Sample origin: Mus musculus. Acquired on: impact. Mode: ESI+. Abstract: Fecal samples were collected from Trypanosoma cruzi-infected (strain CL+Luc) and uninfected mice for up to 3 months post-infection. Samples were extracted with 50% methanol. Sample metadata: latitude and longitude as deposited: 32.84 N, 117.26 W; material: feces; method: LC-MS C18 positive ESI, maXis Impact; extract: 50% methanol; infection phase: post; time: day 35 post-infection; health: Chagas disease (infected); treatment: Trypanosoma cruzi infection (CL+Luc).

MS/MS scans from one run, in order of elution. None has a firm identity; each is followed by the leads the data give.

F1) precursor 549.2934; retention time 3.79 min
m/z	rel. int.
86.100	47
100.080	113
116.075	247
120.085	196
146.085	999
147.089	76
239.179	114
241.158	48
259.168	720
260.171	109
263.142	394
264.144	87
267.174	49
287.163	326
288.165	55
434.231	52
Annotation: Best ion formula, uncertain: C27H41N4O8+.
Fragment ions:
- 434.231 C22H32N3O6+
- 287.163 C13H23N2O5+
- 267.174 C14H23N2O3+
- 259.168 C12H23N2O4+
- 241.158 C12H21N2O3+
- 146.085 C9H10N2+•

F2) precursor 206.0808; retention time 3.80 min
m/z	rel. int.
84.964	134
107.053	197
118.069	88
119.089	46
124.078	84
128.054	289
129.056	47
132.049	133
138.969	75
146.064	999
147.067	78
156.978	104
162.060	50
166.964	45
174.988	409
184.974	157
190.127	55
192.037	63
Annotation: Best ion formula, uncertain: C11H12NO3+. This scan alone may not settle the call. Some main peaks are unassigned, so the spectrum may be mixed.

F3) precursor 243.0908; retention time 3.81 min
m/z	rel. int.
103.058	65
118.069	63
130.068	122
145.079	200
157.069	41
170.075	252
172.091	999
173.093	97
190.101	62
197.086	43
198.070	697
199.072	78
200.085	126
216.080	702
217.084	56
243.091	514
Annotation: Neutral losses: HCN to 216.080, HNCO to 200.085, CH3NO to 198.070. Tentative formulas, best first: C11H16ClN2O2+ (60% of fragment height); C10H16N2O3P+ (65% of fragment height). Top candidate: [M+H]+ of C11H15ClN2O2. Assuming C11H16ClN2O2+: fragment formulas: 216.080 C10H15ClNO2+, 200.085 C10H15ClNO+, 198.070 C10H13ClNO+, 197.086 C10H14ClN2+, 172.091 C9H15ClN+, 170.075 C9H13ClN+, 145.079 C8H14Cl+.

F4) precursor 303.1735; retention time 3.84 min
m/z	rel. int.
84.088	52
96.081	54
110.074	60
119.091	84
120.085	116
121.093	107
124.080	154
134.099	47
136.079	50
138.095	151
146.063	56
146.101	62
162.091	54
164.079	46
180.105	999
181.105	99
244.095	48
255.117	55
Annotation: Best ion formula, uncertain: C17H23N2O3+. This scan alone may not settle the call. Some main peaks are unassigned, so the spectrum may be mixed.

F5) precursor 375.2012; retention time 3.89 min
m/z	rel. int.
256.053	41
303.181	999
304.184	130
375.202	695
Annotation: Likely formula C16H32O8 ([M+Na]+, ion C16H32NaO8+). Likely class: Carboxylic acids and derivatives. This scan alone may not settle the call.
Candidates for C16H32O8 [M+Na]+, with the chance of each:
- CCCOCCOCCOCCOCCOCCOCCC(=O)O (0.08)
- CC(C)OCCOCCOCCOCCOCCOCCC(=O)O (0.06)
- none of these (0.86)

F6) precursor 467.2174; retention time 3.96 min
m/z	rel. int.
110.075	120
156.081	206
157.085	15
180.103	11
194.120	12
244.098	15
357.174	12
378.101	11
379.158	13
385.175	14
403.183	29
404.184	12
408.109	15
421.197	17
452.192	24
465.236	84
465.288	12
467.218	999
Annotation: Best ion formula, uncertain: C24H32N2NaO6+. This ion alone may not settle the call.

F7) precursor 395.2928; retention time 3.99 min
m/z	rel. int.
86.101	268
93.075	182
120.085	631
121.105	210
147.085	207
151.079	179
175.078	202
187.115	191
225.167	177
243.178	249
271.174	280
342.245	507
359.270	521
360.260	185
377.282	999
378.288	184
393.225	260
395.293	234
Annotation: Likely formula C22H38N2O4 ([M+H]+, ion C22H39N2O4+). Some main peaks are unassigned, so the spectrum may be mixed.

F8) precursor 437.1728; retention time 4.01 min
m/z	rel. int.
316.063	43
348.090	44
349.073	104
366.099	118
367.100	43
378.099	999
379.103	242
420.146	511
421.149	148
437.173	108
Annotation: Neutral losses: NH3 to 420.146, C3H9N to 378.099. Tentative formulas, best first: C24H25N2O6+ (59% of fragment height); C16H29N4O8S+ (66% of fragment height). Assuming C24H25N2O6+: fragments: 420.146 C24H22NO6+, 378.099 C21H16NO6+, 366.099 C20H16NO6+, 349.073 C20H13O6+, 348.090 C20H14NO5+.

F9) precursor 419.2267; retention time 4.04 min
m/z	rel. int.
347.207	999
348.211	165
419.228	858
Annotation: Likely formula C18H36O9 ([M+Na]+, ion C18H36NaO9+). Likely class: Carboxylic acids and derivatives.
Candidates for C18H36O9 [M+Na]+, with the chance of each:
- CCCOCCOCCOCCOCCOCCOCCOCCC(=O)O (0.06)
- O=C(O)CCOCCCOCCCOCCCOCCCOCC(O)CO (in silico) (0.04)
- CC(C)OCCOCCOCCOCCOCCOCCOCCC(=O)O (0.04)
- COCCOCCOCCOCCOCCCOCCCOCCC(=O)O (in silico) (0.03)
- none of these (0.83)

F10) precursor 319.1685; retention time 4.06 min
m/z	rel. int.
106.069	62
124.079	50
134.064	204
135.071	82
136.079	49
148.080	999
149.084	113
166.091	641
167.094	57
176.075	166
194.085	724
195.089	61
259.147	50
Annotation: Ion formula C17H23N2O4+; adduct and structure open. This scan alone may not settle the call. Some main peaks are unassigned, so the spectrum may be mixed.

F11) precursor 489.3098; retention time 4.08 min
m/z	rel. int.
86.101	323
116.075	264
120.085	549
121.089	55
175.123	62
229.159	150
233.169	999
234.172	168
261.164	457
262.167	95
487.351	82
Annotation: Likely formula C26H40N4O5 ([M+H]+, ion C26H41N4O5+). Some main peaks are unassigned, so the spectrum may be mixed.

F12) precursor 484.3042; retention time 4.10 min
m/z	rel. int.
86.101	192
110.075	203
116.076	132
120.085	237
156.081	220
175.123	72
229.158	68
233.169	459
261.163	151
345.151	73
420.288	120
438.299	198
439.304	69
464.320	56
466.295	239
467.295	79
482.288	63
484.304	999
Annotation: Neutral losses: H2O to 466.295, CH2O2 to 438.299, CH2O2 + H2O to 420.288. Tentative formulas, best first: C28H42N3O2S+ (67% of fragment height).

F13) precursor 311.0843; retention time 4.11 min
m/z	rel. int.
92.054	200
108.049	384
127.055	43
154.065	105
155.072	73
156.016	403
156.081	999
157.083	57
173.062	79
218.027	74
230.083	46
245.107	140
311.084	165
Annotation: Likely Sulfadimethoxine, COc1cc(NS(=O)(=O)c2ccc(N)cc2)nc(OC)n1 (C12H14N4O4S, [M+H]+). Likely class: Benzene and substituted derivatives.
Candidates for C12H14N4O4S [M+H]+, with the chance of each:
- Sulfadimethoxine, COc1cc(NS(=O)(=O)c2ccc(N)cc2)nc(OC)n1 (0.79)
- sulphamoprine, COc1cc(OC)nc(NS(=O)(=O)c2ccc(N)cc2)n1 (0.09)
- Sulfadoxine, COc1ncnc(NS(=O)(=O)c2ccc(N)cc2)c1OC (0.05)
- none of these (0.07)
Fragment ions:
- 311.084 C12H15N4O4S+ (precursor)
- 156.081 C11H10N+
- 155.072 C8H11O3+
- 127.055 C10H7+
- 108.049 C3H10NOS+
- 92.054 C3H10NS+

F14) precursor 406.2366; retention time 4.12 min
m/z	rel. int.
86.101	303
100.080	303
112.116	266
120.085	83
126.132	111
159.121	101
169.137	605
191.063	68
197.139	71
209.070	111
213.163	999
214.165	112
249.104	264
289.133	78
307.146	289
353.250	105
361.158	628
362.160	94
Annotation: Best ion formula, uncertain: C21H32N3O5+. This scan alone may not settle the call. Some main peaks are unassigned, so the spectrum may be mixed.

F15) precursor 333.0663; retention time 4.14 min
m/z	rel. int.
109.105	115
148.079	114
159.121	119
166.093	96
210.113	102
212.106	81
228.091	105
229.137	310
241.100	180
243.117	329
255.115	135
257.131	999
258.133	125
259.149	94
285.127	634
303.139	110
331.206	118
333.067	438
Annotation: Best ion formula, uncertain: C12H14N4NaO4S+. This scan alone may not settle the call. Some main peaks are unassigned, so the spectrum may be mixed.

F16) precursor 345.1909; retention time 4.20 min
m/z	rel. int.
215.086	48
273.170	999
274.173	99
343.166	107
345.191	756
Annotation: Likely formula C15H30O7 ([M+Na]+, ion C15H30NaO7+). This scan alone may not settle the call.
Candidates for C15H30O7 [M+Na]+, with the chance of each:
- CCCCOCCOCCOCCOCCOCCC(=O)O (0.39)
- CC(O)COC(C)COC(C)COC(C)COCCC(=O)O (0.07)
- none of these (0.54)

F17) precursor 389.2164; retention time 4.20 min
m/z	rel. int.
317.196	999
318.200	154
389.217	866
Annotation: Best ion formula, uncertain: C17H34NaO8+.
Candidates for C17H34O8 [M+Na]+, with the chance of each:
- CCCCOCCOCCOCCOCCOCCOCCC(=O)O (0.37)
- none of these (0.63)

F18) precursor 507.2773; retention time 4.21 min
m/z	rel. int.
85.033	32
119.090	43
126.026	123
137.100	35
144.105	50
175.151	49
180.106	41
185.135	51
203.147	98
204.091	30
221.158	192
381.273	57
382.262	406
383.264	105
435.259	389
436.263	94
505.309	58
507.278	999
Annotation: Best ion formula, uncertain: C23H43N2O8S+.
Fragment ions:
- 507.278 C23H43N2O8S+ (precursor)
- 221.158 C11H25O2S+
- 203.147 C11H23OS+
- 180.106 C7H18NO2S+
- 126.026 C5H6N2S+•
- 119.090 C6H15S+

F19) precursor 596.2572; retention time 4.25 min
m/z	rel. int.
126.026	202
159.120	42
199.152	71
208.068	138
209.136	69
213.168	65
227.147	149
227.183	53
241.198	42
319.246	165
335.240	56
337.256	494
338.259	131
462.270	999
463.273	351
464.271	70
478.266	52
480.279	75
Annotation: [M+H]+ of C26H45NO10S2; a weak lead is 3-Sulfocholyltaurine, CC(CCC(=O)NCCS(=O)(=O)O)C1CCC2C3C(O)CC4CC(OS(=O)(=O)O)CCC4(C)C3CC(O)C12C or something close to it. Likely class: Steroids and steroid derivatives.
Candidates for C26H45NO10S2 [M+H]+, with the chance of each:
- 3-Sulfocholyltaurine, CC(CCC(=O)NCCS(=O)(=O)O)C1CCC2C3C(O)CC4CC(OS(=O)(=O)O)CCC4(C)C3CC(O)C12C (0.40)
- CC(CCC(=O)NCCS(=O)(=O)O)C1CCC2C3C(OS(=O)(=O)O)CC4CC(O)CCC4(C)C3CC(O)C12C (0.13)
- CC(CCC(=O)NCCS(=O)(=O)O)C1CCC2C3C(OS(=O)(=O)O)C(O)C4CC(O)CCC4(C)C3CCC12C (0.06)
- none of these (0.41)
Fragment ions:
- 464.271 C22H42NO7S+
- 462.270 C22H40NO9+
- 227.183 C14H27S+
- 227.147 C13H23OS+
- 213.168 C13H25S+
- 209.136 C13H21S+
- 199.152 C12H23S+
- 159.120 C9H19S+

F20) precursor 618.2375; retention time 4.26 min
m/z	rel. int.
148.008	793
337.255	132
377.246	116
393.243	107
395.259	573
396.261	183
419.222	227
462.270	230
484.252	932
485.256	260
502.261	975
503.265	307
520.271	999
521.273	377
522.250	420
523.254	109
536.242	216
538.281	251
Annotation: Ion formula C26H45NNaO10S2+; adduct and structure open. Likely class: Steroids and steroid derivatives.
Fragment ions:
- 538.281 C26H45NNaO7S+ (SO3 lost)
- 148.008 C4H6NO3S+

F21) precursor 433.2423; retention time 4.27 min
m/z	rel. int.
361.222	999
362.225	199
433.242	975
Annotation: Likely formula C19H38O9 ([M+Na]+, ion C19H38NaO9+). Likely class: Carboxylic acids and derivatives.
Candidates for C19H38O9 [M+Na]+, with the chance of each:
- CCCCOCCOCCOCCOCCOCCOCCOCCC(=O)O (0.23)
- none of these (0.77)

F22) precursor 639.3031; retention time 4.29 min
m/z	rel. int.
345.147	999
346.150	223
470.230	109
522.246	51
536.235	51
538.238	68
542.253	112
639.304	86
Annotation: Best ion formula, uncertain: C33H43N4O9+. Likely class: Tetrapyrroles and derivatives. This scan alone may not settle the call.
Fragment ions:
- 542.253 C28H36N3O8+ (C5H7NO lost)
- 538.238 C32H32N3O5+
- 536.235 C30H34NO8+
- 522.246 C25H36N3O9+
- 470.230 C25H32N3O6+
- 345.147 C18H21N2O5+

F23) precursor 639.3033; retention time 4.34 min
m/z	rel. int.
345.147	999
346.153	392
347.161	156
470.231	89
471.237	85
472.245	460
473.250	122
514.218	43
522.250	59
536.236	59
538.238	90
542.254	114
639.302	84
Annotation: Best ion formula, uncertain: C33H43N4O9+. Likely class: Tetrapyrroles and derivatives.
Fragment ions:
- 639.302 C33H43N4O9+ (precursor)
- 542.254 C28H36N3O8+ (C5H7NO lost)
- 538.238 C32H32N3O5+
- 514.218 C26H32N3O8+
- 472.245 C25H34N3O6+
- 470.231 C25H32N3O6+
- 346.153 C15H24NO8+
- 345.147 C18H21N2O5+

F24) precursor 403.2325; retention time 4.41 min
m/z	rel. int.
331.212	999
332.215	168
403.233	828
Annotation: Likely formula C18H36O8 ([M+Na]+, ion C18H36NaO8+).
Candidates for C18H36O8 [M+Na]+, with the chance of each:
- CC(O)COC(C)COC(C)COC(C)COC(C)COCCC(=O)O (0.30)
- CCC(C)COCCOCCOCCOCCOCCOCCC(=O)O (0.12)
- CC(O)COC(C)COC(C)COC(C)COC(C)COC(C)C(=O)O (in silico) (0.03)
- none of these (0.55)

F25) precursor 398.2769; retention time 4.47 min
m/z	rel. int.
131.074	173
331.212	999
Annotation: Likely formula C18H36O8 ([M+NH4]+, ion C18H40NO8+). This ion alone may not settle the call.
Fragment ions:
- 331.212 C17H31O6+ (CH9NO2 lost)
